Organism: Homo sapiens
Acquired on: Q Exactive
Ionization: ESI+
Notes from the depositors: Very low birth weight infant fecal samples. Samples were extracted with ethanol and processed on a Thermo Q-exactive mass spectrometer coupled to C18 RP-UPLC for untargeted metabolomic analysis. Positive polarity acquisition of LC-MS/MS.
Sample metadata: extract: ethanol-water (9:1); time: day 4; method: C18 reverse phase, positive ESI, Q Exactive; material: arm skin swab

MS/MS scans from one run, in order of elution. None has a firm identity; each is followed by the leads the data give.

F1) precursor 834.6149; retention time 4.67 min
447.3478 / 3
221.1388 / 2
183.2114 / 2
177.1125 / 14 C8H17O4+
134.0896 / 3
133.0862 / 51 C6H13O3+
131.0706 / 4 C6H11O3+
117.0912 / 9 C6H13O2+
99.1170 / 4
97.1014 / 4
90.0632 / 3
89.0599 / 100 C4H9O2+
87.0443 / 15 C4H7O2+
85.1014 / 19 C6H13+
73.0652 / 9 C4H9O+
71.0859 / 27 C5H11+
69.0704 / 2
57.0705 / 25 C4H9+
Call: Ion C41H88NO15+, likely [M+NH4]+ of C41H84O15; structure open. Likely class: Organooxygen compounds. Estimated probability 0.83.
Ranked candidates for C41H84O15 [M+NH4]+: 28% CCCCCCCCCCCCCOCCOCCOCCOCCOCCOCCOCCOCCOCCOCCOCCOCCOCCOCCO | 6% CC(C)CCCCCCCCCCOCCOCCOCCOCCOCCOCCOCCOCCOCCOCCOCCOCCOCCOCCO | 66% not listed

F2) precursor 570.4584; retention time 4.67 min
553.4327 / 3
371.2284 / 6 C16H35O9+
183.2112 / 4
177.1126 / 16 C8H17O4+
134.0895 / 3
133.0862 / 58 C6H13O3+
117.0912 / 5 C6H13O2+
113.1328 / 3
99.1170 / 4
97.1013 / 3
90.0632 / 4
89.0599 / 100 C4H9O2+
87.0443 / 5 C4H7O2+
85.1014 / 25 C6H13+
73.0652 / 5 C4H9O+
71.0860 / 36 C5H11+
69.0703 / 3
57.0705 / 37 C4H9+
Call: [M+NH4]+ of C29H60O9; a weak lead is CCCCCCCCCCCCCOCCOCCOCCOCCOCCOCCOCCOCCO or something close to it. Likely class: Organooxygen compounds. Estimated probability 0.52.
Ranked candidates for C29H60O9 [M+NH4]+: 41% CCCCCCCCCCCCCOCCOCCOCCOCCOCCOCCOCCOCCO | 10% CC(C)CCCCCCCCCCOCCOCCOCCOCCOCCOCCOCCOCCO | 49% not listed

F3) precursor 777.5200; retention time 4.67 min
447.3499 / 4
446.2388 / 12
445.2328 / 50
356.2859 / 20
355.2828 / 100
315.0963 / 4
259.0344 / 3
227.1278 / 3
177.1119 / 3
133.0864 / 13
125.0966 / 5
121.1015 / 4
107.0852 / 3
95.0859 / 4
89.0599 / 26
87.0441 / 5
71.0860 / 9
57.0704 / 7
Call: Fragments with one fitting formula: 133.0864 C6H13O3+, 89.0599 C4H9O2+, 71.0860 C5H11+, 57.0704 C4H9+. No formula scored well. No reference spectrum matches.

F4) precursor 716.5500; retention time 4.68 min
447.3473 / 6
177.1125 / 17 C8H17O4+
134.0894 / 3
133.0862 / 61 C6H13O3+
131.0705 / 5 C6H11O3+
117.0912 / 8 C6H13O2+
103.0392 / 19 C4H7O3+
99.1170 / 4
97.1013 / 5 C7H13+
90.0631 / 3
89.0599 / 100 C4H9O2+
87.0443 / 15 C4H7O2+
85.1014 / 30 C6H13+
83.0858 / 6 C6H11+
73.0652 / 8 C4H9O+
71.0859 / 43 C5H11+
69.0703 / 5 C5H9+
57.0705 / 37 C4H9+
Call: [M+NH4]+ of C36H74O12; a weak lead is CCCCCCCCCCCCCCOCCOCCOCCOCCOCCOCCOCCOCCOCCOCCOCCO or something close to it. Likely class: Organooxygen compounds. Estimated probability 0.55.
Ranked candidates for C36H74O12 [M+NH4]+: 55% CCCCCCCCCCCCCCOCCOCCOCCOCCOCCOCCOCCOCCOCCOCCOCCO | 45% not listed

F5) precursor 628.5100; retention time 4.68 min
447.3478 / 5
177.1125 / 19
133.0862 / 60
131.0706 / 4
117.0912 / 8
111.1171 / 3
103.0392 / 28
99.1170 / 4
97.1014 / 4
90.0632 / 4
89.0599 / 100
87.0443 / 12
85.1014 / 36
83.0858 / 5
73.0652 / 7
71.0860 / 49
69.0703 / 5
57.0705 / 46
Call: Fragments with one fitting formula: 133.0862 C6H13O3+, 103.0392 C4H7O3+, 89.0599 C4H9O2+, 87.0443 C4H7O2+, 85.1014 C6H13+, 83.0858 C6H11+, 73.0652 C4H9O+, 71.0860 C5H11+, 57.0705 C4H9+. No formula scored well. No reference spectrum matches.

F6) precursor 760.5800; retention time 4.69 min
447.3477 / 5
177.1125 / 16 C8H17O4+
134.0894 / 3
133.0862 / 54 C6H13O3+
131.0708 / 4
117.0912 / 8 C6H13O2+
103.0393 / 5 C4H7O3+
99.1171 / 3
97.1015 / 4
90.0631 / 3
89.0599 / 100 C4H9O2+
87.0442 / 15 C4H7O2+
85.1014 / 26 C6H13+
83.0859 / 4 C6H11+
73.0652 / 8 C4H9O+
71.0859 / 40 C5H11+
69.0704 / 4 C5H9+
57.0705 / 35 C4H9+
Call: [M+NH4]+ of C38H78O13; a weak lead is CCCCCCCCCCCCCCOCCOCCOCCOCCOCCOCCOCCOCCOCCOCCOCCOCCO or something close to it. Estimated probability 0.53.
Ranked candidates for C38H78O13 [M+NH4]+: 53% CCCCCCCCCCCCCCOCCOCCOCCOCCOCCOCCOCCOCCOCCOCCOCCOCCO | 47% not listed

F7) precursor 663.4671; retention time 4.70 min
663.4670 / 100 C33H68NaO11+ (precursor)
291.2323 / 2 C19H31O2+
247.2066 / 1 C17H27O+
184.0737 / 1
177.1126 / 1 C8H17O4+
165.0914 / 1 C10H13O2+
147.0806 / 1 C10H11O+
133.0861 / 5 C6H13O3+
121.0647 / 2 C8H9O+
95.0857 / 1 C7H11+
93.0700 / 1 C7H9+
90.0632 / 1
89.0598 / 8 C4H9O2+
87.0444 / 2 C4H7O2+
85.1015 / 3 C6H13+
73.0288 / 16 C3H5O2+
71.0859 / 6 C5H11+
57.0704 / 3 C4H9+
Call: [M+Na]+ of C33H68O11; a weak lead is C13-Alcohol-10-ethoxylate, CCCCCCCCCCCCCOCCOCCOCCOCCOCCOCCOCCOCCOCCOCCO or something close to it. Likely class: Organooxygen compounds. This ion alone may not settle the call. Estimated probability 0.56.

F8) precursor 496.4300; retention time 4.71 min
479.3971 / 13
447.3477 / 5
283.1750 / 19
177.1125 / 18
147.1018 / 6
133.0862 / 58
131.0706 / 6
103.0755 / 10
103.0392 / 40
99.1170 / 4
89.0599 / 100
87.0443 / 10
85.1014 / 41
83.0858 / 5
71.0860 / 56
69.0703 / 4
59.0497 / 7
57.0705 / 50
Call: Fragments with one fitting formula: 131.0706 C6H11O3+, 103.0392 C4H7O3+, 89.0599 C4H9O2+, 87.0443 C4H7O2+, 85.1014 C6H13+, 71.0860 C5H11+, 59.0497 C3H7O+, 57.0705 C4H9+. No formula scored well. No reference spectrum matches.

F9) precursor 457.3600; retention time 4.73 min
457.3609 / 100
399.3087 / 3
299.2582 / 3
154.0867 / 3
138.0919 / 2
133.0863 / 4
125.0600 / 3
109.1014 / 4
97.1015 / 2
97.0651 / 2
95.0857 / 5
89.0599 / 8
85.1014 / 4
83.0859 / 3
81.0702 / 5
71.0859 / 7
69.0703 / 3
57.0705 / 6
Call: Fragments with one fitting formula: 154.0867 C8H12NO2+, 138.0919 C8H12NO+, 133.0863 C6H13O3+, 125.0600 C7H9O2+, 109.1014 C8H13+, 97.1015 C7H13+, 97.0651 C6H9O+, 95.0857 C7H11+, 89.0599 C4H9O2+, 85.1014 C6H13+, 83.0859 C6H11+, 81.0702 C6H9+, 71.0859 C5H11+, 69.0703 C5H9+, 57.0705 C4H9+. No formula scored well. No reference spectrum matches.

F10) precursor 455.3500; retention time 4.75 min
455.3538 / 54 C30H47O3+ (precursor)
437.3413 / 22 C30H45O2+ (loss of H2O)
247.1696 / 28 C16H23O2+
233.1541 / 36 C15H21O2+
230.1626 / 12
229.1592 / 71 C16H21O+
215.1436 / 13 C15H19O+
208.1781 / 15
207.1748 / 100 C14H23O+
189.1641 / 44 C14H21+
135.1171 / 12 C10H15+
133.0862 / 25
119.0858 / 9 C9H11+
95.0857 / 11 C7H11+
89.0599 / 48
85.1014 / 13 C6H13+
71.0859 / 23 C5H11+
57.0704 / 23 C4H9+
Call: Best ion formula, uncertain: C30H47O3+. This scan alone may not settle the call. Estimated probability 0.79.

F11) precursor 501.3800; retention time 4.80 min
501.3801 / 100 C28H53O7+ (precursor)
485.3270 / 16
447.3500 / 2 C28H47O4+ (loss of 3 H2O)
439.3217 / 4
133.0862 / 4
109.1013 / 3 C8H13+
97.1011 / 2 C7H13+
95.0857 / 4 C7H11+
95.0495 / 2 C6H7O+
93.0702 / 2 C7H9+
89.0599 / 7
85.1016 / 3 C6H13+
83.0859 / 2 C6H11+
81.0702 / 4 C6H9+
71.0859 / 4 C5H11+
69.0705 / 2 C5H9+
59.0496 / 2 C3H7O+
57.0705 / 4 C4H9+
Call: Best ion formula, uncertain: C28H53O7+. This scan alone may not settle the call. Estimated probability 0.65.

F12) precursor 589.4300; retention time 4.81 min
589.4323 / 100 C30H62NaO9+ (precursor)
409.3478 / 11
227.1288 / 5 C12H19O4+
173.0968 / 7 C12H13O+
133.0862 / 6 C6H13O3+
125.0961 / 6
109.1015 / 6 C8H13+
97.1013 / 5 C7H13+
95.0857 / 10 C7H11+
93.0702 / 5 C7H9+
89.0599 / 14 C4H9O2+
87.0443 / 9 C4H7O2+
83.0860 / 4 C6H11+
81.0703 / 7 C6H9+
71.0860 / 8 C5H11+
69.0705 / 5 C5H9+
67.0549 / 4 C5H7+
57.0704 / 6 C4H9+
Call: Best ion formula, uncertain: C30H62NaO9+. This ion alone may not settle the call. Estimated probability 0.68.

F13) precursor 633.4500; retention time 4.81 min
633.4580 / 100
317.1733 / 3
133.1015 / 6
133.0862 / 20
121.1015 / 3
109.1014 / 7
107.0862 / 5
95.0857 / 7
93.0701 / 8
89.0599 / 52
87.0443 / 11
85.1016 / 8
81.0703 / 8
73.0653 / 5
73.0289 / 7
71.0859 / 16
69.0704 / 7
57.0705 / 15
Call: Fragments with one fitting formula: 133.1015 C10H13+, 133.0862 C6H13O3+, 109.1014 C8H13+, 107.0862 C8H11+, 95.0857 C7H11+, 93.0701 C7H9+, 89.0599 C4H9O2+, 87.0443 C4H7O2+, 85.1016 C6H13+, 81.0703 C6H9+, 73.0653 C4H9O+, 73.0289 C3H5O2+, 71.0859 C5H11+, 69.0704 C5H9+, 57.0705 C4H9+. Tentative formulas, best first: C34H66O8P+ 0.46. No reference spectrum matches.

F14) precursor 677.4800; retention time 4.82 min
677.4854 / 100 C34H70NaO11+ (precursor)
283.2646 / 25 C18H35O2+
184.0738 / 17 C9H12O4+•
133.0863 / 40 C6H13O3+
125.0963 / 17
109.1013 / 24 C8H13+
107.0860 / 21 C8H11+
97.1014 / 14 C7H13+
95.0858 / 20 C7H11+
93.0701 / 15 C7H9+
89.0599 / 74 C4H9O2+
87.0444 / 25 C4H7O2+
85.1014 / 14 C6H13+
81.0702 / 22 C6H9+
73.0288 / 36 C3H5O2+
71.0859 / 27 C5H11+
59.0497 / 21 C3H7O+
57.0704 / 25 C4H9+
Call: Ion C34H70NaO11+, likely [M+Na]+ of C34H70O11; structure open. This ion alone may not settle the call. Estimated probability 0.82.

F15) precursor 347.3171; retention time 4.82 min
152.1000 / 4
151.0969 / 52 C6H15O4+
133.0863 / 16
131.0706 / 9 C6H11O3+
109.1014 / 2
107.0704 / 6 C4H11O3+
99.1171 / 4
95.0858 / 2
89.0599 / 100
87.0443 / 16 C4H7O2+
85.1014 / 52 C6H13+
83.0858 / 4
81.0703 / 5 C6H9+
72.0895 / 4
71.0860 / 84 C5H11+
69.0703 / 4 C5H9+
58.0739 / 2
57.0705 / 87 C4H9+
Call: [M+H]+ of C20H42O4; probably 2-[2-(2-tetradecoxyethoxy)ethoxy]ethanol, CCCCCCCCCCCCCCOCCOCCOCCO or a near isomer. Likely class: Organooxygen compounds. Estimated probability 0.70.
Ranked candidates for C20H42O4 [M+H]+: 70% 2-[2-(2-tetradecoxyethoxy)ethoxy]ethanol, CCCCCCCCCCCCCCOCCOCCOCCO | 30% not listed

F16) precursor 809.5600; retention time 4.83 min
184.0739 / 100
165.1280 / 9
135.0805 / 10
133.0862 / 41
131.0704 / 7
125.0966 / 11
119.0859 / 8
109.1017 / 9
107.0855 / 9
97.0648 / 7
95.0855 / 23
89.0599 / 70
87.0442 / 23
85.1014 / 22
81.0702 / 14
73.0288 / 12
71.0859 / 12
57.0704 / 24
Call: Fragments with one fitting formula: 165.1280 C11H17O+, 133.0862 C6H13O3+, 119.0859 C9H11+, 109.1017 C8H13+, 107.0855 C8H11+, 95.0855 C7H11+, 89.0599 C4H9O2+, 87.0442 C4H7O2+, 85.1014 C6H13+, 81.0702 C6H9+, 73.0288 C3H5O2+, 71.0859 C5H11+, 57.0704 C4H9+. No formula scored well. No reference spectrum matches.

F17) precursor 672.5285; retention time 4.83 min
447.3475 / 4
221.1389 / 3
177.1125 / 16 C8H17O4+
134.0895 / 3
133.0862 / 57 C6H13O3+
117.0912 / 8 C6H13O2+
111.1170 / 3
99.1170 / 4
97.1014 / 4 C7H13+
90.0632 / 3
89.0599 / 100 C4H9O2+
87.0443 / 9 C4H7O2+
85.1014 / 25 C6H13+
83.0858 / 3
73.0652 / 8 C4H9O+
71.0859 / 39 C5H11+
69.0703 / 4
57.0705 / 33 C4H9+
Call: [M+NH4]+ of C34H70O11; a weak lead is CCCCCCCCCCCCCCOCCOCCOCCOCCOCCOCCOCCOCCOCCOCCO or something close to it. Likely class: Organooxygen compounds. Estimated probability 0.59.
Ranked candidates for C34H70O11 [M+NH4]+: 59% CCCCCCCCCCCCCCOCCOCCOCCOCCOCCOCCOCCOCCOCCOCCO | 41% not listed

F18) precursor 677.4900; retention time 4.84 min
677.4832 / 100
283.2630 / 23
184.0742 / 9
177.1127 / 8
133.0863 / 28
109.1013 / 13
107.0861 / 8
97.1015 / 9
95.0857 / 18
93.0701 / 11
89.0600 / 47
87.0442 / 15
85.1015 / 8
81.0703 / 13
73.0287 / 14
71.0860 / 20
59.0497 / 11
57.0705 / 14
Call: Fragments with one fitting formula: 133.0863 C6H13O3+, 109.1013 C8H13+, 107.0861 C8H11+, 97.1015 C7H13+, 95.0857 C7H11+, 93.0701 C7H9+, 89.0600 C4H9O2+, 87.0442 C4H7O2+, 85.1015 C6H13+, 81.0703 C6H9+, 73.0287 C3H5O2+, 71.0860 C5H11+, 59.0497 C3H7O+, 57.0705 C4H9+. No formula scored well. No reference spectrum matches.

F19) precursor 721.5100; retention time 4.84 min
721.5087 / 100 C36H74NaO12+ (precursor)
283.2635 / 10 C18H35O2+
177.1125 / 16 C8H17O4+
133.0862 / 52 C6H13O3+
125.0963 / 10
121.0651 / 16 C8H9O+
109.1017 / 9 C8H13+
107.0858 / 17 C8H11+
95.0859 / 17 C7H11+
93.0703 / 8 C7H9+
89.0599 / 89 C4H9O2+
87.0444 / 26 C4H7O2+
85.1015 / 17 C6H13+
83.0858 / 8 C6H11+
81.0702 / 20 C6H9+
73.0288 / 28 C3H5O2+
71.0860 / 24 C5H11+
57.0705 / 27 C4H9+
Call: Best ion formula, uncertain: C36H74NaO12+. This ion alone may not settle the call. Estimated probability 0.69.

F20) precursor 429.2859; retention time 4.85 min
311.2944 / 7 C20H39O2+
281.1386 / 5
253.1438 / 6 C14H21O4+
243.0868 / 9 C11H15O6+
226.0796 / 11
225.0763 / 100 C11H13O5+
207.0656 / 9 C11H11O4+
197.0812 / 29 C10H13O4+
180.0742 / 4
179.0706 / 37 C10H11O3+
151.0757 / 27 C9H11O2+
135.0807 / 4 C9H11O+
125.0963 / 24
107.0858 / 6 C8H11+
95.0857 / 4 C7H11+
81.0701 / 4 C6H9+
71.0496 / 49 C4H7O+
57.0705 / 5 C4H9+
Call: Ion C23H41O7+, likely [M+H]+ of C23H40O7; structure open. Estimated probability 0.89.

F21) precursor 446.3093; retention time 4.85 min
299.1488 / 13
281.1388 / 12
253.1446 / 7
243.0864 / 10 C11H15O6+
226.0798 / 15
225.0763 / 100 C11H13O5+
207.0657 / 7 C11H11O4+
197.0811 / 23 C10H13O4+
179.0707 / 28 C10H11O3+
151.0759 / 15 C9H11O2+
125.0963 / 16
109.1015 / 7 C8H13+
95.0857 / 9 C7H11+
89.0600 / 6 C4H9O2+
81.0703 / 6 C6H9+
71.0860 / 8 C5H11+
71.0496 / 37 C4H7O+
57.0705 / 9 C4H9+
Call: Ion C23H44NO7+, likely [M+NH4]+ of C23H40O7; structure open. Estimated probability 0.81.

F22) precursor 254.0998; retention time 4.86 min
254.1001 / 14 C10H17NNaO5+ (precursor)
194.0794 / 5 C8H13NNaO3+ (loss of C2H4O2)
186.1130 / 7 C9H16NO3+ (loss of CHNaO2)
173.1010 / 9
172.0973 / 100 C8H14NO3+ (loss of C2H3NaO2)
109.1015 / 6 C8H13+
107.0858 / 4
101.0600 / 6 C5H9O2+
97.1016 / 5 C7H13+
95.0858 / 7 C7H11+
87.0443 / 55 C4H7O2+
83.0858 / 6 C6H11+
83.0494 / 5 C5H7O+
81.0701 / 7 C6H9+
71.0860 / 4 C5H11+
71.0494 / 4 C4H7O+
69.0703 / 7 C5H9+
57.0704 / 6 C4H9+
Call: [M+Na]+ of C10H17NO5; best candidate, uncertain: 2-[acetyl(2-acetyloxyethyl)amino]ethyl acetate, CC(=O)OCCN(CCOC(C)=O)C(C)=O. Estimated probability 0.61.
Ranked candidates for C10H17NO5 [M+Na]+: 61% 2-[acetyl(2-acetyloxyethyl)amino]ethyl acetate, CC(=O)OCCN(CCOC(C)=O)C(C)=O | 39% not listed

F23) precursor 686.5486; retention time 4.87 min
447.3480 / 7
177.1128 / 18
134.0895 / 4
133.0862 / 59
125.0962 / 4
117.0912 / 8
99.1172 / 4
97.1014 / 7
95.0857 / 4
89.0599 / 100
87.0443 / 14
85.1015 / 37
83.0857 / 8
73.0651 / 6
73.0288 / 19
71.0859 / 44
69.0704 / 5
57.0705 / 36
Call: Fragments with one fitting formula: 133.0862 C6H13O3+, 97.1014 C7H13+, 89.0599 C4H9O2+, 87.0443 C4H7O2+, 85.1015 C6H13+, 83.0857 C6H11+, 73.0651 C4H9O+, 73.0288 C3H5O2+, 71.0859 C5H11+, 69.0704 C5H9+, 57.0705 C4H9+. No formula scored well. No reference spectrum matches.

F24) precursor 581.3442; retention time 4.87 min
484.3728 / 32
483.3689 / 100 C28H51O6+ (loss of H3PO4)
227.1284 / 57 C12H19O4+
189.1125 / 49 C9H17O4+
155.0107 / 25 C3H8O5P+
153.0914 / 31 C9H13O2+
125.0964 / 71
109.1015 / 16 C8H13+
107.0857 / 17 C8H11+
97.1014 / 55 C7H13+
95.0858 / 25 C7H11+
89.0599 / 18 C4H9O2+
85.1014 / 23 C6H13+
83.0858 / 27 C6H11+
81.0701 / 23 C6H9+
71.0860 / 32 C5H11+
67.0547 / 13 C5H7+
57.0705 / 29 C4H9+
Call: Probably PA 25:1;O2, C28H53O10P, as [M+H]+. Estimated probability 0.85.

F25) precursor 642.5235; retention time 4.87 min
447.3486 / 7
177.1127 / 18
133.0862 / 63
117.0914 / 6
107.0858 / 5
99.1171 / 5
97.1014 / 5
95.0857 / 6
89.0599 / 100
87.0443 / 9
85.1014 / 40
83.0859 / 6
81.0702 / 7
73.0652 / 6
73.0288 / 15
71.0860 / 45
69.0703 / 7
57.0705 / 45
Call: Fragments with one fitting formula: 133.0862 C6H13O3+, 117.0914 C6H13O2+, 99.1171 C7H15+, 95.0857 C7H11+, 89.0599 C4H9O2+, 87.0443 C4H7O2+, 85.1014 C6H13+, 83.0859 C6H11+, 81.0702 C6H9+, 73.0652 C4H9O+, 73.0288 C3H5O2+, 71.0860 C5H11+, 69.0703 C5H9+, 57.0705 C4H9+. No formula scored well. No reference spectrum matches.
